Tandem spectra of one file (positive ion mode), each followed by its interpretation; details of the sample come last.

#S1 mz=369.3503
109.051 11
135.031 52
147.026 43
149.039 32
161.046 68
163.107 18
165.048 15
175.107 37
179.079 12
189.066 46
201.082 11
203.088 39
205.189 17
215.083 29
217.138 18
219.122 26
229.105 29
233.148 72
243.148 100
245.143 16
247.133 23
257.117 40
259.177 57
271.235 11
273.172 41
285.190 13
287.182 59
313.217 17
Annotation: Composition C27H45+; not identified further. A better scan would help confirm this. Much of the strong signal is not assigned to this ion. RT 1745 s.

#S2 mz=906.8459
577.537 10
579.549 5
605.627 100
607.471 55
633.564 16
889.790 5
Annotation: Ion formula probably C57H112NO6+. RT 1746 s.

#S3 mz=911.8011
599.526 10 C36H71O6+
601.560 2
605.563 13 C41H74NaO+
607.591 6
627.573 100 C42H75O3+
628.547 13
629.549 42
630.535 6
655.579 14
Annotation: C57H108NaO6+; most likely C57H108O6 as [M+Na]+. No structure assigned. Likely class: Glycerolipids. A better scan would help confirm this. RT 1747 s.

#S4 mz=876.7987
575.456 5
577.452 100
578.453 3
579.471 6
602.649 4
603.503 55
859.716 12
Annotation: Composition C55H106NO6+; not identified further. A better scan would help confirm this. Much of the strong signal is not assigned to this ion. RT 1751 s.

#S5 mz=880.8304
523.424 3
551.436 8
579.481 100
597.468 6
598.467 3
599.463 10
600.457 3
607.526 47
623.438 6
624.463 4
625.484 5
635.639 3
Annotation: Composition C55H110NO6+; not identified further. A better scan would help confirm this. Much of the strong signal is not assigned to this ion. RT 1753 s.

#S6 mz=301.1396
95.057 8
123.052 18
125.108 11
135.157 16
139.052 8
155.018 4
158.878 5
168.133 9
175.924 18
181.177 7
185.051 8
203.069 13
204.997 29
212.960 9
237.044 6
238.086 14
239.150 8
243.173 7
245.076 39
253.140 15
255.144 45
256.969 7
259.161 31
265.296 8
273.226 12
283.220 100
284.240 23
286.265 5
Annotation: Ion formula probably C16H22NaO4+. A better scan would help confirm this. RT 1758 s.

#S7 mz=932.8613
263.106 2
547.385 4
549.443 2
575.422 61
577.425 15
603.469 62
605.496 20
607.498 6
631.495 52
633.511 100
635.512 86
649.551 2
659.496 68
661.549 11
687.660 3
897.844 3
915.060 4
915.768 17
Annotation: Ion formula probably C59H114NO6+. Much of the strong signal is not assigned to this ion. RT 1759 s.

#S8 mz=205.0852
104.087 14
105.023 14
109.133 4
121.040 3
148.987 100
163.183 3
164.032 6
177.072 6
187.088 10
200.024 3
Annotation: Ion formula probably C12H13O3+. A better scan would help confirm this. Much of the strong signal is not assigned to this ion. RT 1761 s.

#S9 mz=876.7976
575.458 5
576.684 6
577.482 100 C36H65O5+
578.421 3
579.441 7
602.762 7
603.502 56
859.715 13
Annotation: C55H106NO6+; most likely C55H102O6 as [M+NH4]+. No structure assigned. Likely class: Glycerolipids. A better scan would help confirm this. RT 1762 s.

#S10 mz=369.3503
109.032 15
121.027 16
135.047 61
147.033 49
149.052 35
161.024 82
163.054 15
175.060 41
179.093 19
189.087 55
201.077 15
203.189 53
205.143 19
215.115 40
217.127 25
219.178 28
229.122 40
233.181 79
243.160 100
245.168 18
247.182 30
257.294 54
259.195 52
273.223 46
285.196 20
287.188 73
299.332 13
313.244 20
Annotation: Composition C27H45+; not identified further. A better scan would help confirm this. Much of the strong signal is not assigned to this ion. RT 1768 s.

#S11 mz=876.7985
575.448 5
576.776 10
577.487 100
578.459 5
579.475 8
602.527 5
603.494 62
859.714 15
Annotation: Composition C55H106NO6+; not identified further. A better scan would help confirm this. RT 1777 s.

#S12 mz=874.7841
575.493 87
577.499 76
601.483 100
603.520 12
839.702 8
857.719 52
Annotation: Ion formula probably C55H104NO6+. Much of the strong signal is not assigned to this ion. RT 1778 s.

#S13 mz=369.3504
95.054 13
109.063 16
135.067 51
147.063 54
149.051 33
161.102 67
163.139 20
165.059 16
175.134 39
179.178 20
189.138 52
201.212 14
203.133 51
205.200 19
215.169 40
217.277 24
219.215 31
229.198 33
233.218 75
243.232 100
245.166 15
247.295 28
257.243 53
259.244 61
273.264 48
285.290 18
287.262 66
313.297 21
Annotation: Composition C27H45+; not identified further. A better scan would help confirm this. Much of the strong signal is not assigned to this ion. RT 1780 s.

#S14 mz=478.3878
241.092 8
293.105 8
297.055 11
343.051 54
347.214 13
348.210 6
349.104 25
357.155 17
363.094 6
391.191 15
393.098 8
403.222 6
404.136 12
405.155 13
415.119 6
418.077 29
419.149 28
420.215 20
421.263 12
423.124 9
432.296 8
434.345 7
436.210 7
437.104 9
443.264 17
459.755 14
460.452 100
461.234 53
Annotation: Ion formula probably C29H52NO4+. Much of the strong signal is not assigned to this ion. RT 1780 s.

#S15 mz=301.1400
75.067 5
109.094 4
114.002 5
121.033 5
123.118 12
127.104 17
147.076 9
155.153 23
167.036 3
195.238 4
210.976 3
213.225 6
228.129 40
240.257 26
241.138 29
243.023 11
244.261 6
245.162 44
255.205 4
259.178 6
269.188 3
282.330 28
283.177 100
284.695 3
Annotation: Ion formula probably C16H22NaO4+. A better scan would help confirm this. RT 1784 s.

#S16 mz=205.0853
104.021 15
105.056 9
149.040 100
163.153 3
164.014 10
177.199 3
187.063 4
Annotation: Ion formula probably C12H13O3+. Much of the strong signal is not assigned to this ion. RT 1785 s.

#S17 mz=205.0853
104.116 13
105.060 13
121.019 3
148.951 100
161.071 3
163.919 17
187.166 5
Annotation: Composition C12H13O3+; not identified further. A better scan would help confirm this. Much of the strong signal is not assigned to this ion. RT 1796 s.

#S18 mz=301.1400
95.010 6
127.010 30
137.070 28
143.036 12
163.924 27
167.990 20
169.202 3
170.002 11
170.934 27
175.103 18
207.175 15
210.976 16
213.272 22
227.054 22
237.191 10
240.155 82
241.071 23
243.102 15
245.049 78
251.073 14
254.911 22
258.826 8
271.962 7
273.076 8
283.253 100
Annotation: Ion formula probably C16H22NaO4+. A better scan would help confirm this. RT 1799 s.

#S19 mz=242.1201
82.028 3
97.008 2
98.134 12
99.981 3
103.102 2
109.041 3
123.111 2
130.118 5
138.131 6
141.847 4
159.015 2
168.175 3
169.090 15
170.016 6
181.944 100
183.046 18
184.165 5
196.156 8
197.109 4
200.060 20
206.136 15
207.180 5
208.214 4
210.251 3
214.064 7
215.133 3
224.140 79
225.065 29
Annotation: Ion formula probably C12H20NO2S+. A better scan would help confirm this. Much of the strong signal is not assigned to this ion. RT 1800 s.

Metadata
Acquired on: LTQ Velos ETD
Method: LC-MS/MS lipidomics positive mode
Run type: pooled QC
Data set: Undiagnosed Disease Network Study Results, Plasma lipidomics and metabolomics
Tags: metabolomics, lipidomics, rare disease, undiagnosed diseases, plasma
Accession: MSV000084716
